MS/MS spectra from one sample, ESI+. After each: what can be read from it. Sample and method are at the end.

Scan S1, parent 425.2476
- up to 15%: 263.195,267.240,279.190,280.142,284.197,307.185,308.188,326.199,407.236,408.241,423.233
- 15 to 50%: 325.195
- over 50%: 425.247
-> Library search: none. Tentative formulas, best first: C22H37N2O4S+, score 0.08. RT = 5.6 min

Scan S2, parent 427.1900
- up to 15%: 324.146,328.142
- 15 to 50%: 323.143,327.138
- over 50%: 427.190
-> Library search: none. No formula scored well. RT = 4.3 min

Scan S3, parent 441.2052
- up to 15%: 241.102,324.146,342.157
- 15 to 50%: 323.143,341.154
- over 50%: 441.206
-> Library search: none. No formula scored well. RT = 4.6 min

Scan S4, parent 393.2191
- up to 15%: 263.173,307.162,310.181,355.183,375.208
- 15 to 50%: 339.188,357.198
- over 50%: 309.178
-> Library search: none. Tentative formulas, best first: C22H34O4P+, score 0.11. RT = 1.0 min

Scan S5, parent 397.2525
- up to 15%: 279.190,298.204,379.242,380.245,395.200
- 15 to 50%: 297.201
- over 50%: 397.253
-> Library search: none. Tentative formulas, best first: C21H37N2O3S+, score 0.48. RT = 5.2 min

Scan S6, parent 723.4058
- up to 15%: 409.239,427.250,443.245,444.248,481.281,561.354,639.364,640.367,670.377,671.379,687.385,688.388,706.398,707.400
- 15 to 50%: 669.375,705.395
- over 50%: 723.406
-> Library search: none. Tentative formulas, best first: C41H59N2O7S+, score 0.09. RT = 1.7 min

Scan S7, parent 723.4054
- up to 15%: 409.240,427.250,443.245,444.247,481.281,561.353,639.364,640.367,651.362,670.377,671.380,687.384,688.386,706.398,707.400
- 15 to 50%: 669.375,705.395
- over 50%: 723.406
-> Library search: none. Tentative formulas, best first: C41H59N2O7S+, score 0.09. RT = 1.7 min

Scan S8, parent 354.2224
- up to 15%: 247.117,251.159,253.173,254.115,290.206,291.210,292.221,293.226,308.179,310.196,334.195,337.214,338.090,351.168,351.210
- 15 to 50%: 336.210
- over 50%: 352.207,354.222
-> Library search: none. Tentative formulas, best first: C18H32N3O2S+, score 0.61. The first would be C18H31N3O2S as [M+H]+. Under C18H32N3O2S+: fragments: 336.210 C18H30N3OS+, 308.179 C16H26N3OS+, 253.173 C14H25N2S+, 251.159 C14H23N2S+. Mass differences fit H2O to 336.210. RT = 4.4 min

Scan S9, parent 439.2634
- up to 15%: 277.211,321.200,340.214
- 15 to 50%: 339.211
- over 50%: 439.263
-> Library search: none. Tentative formulas, best first: C23H39N2O4S+, score 0.14. RT = 6.0 min

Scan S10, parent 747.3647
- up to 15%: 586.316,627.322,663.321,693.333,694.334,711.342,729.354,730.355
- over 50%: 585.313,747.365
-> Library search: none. Tentative formulas, best first: C45H51N2O8+, score 0.19. RT = 0.8 min

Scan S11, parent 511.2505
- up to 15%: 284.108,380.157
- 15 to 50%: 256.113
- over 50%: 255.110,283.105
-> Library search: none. Tentative formulas, best first: C25H39N2O7S+, score 0.24. RT = 3.9 min

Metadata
Organism or sample type: Streptomyces sp. S29 and Botrytis cinerea
Mass spectrometer: Bruker maXis II
Preparation in this study: Sec-butanol extracts of ISP2 cultures, desferrioxamine-rich fractions, LC-MS on a Bruker maXis II.
Study design: Streptomyces sp. S29 from the Atacama Desert was grown alone and in co-culture with Aspergillus niger or Botrytis cinerea. Siderophore (desferrioxamine) rich sec-butanol fractions were compared to see how co-culture changes the metabolites.
Sample: treatment: co-culture with Botrytis cinerea; medium: ISP2
Title: Lupine rhizosphere culture collection - Streptomyces sp. S29 coculture dataset
Keywords: Streptomyces, Actinobacteria, Coculture, siderophores
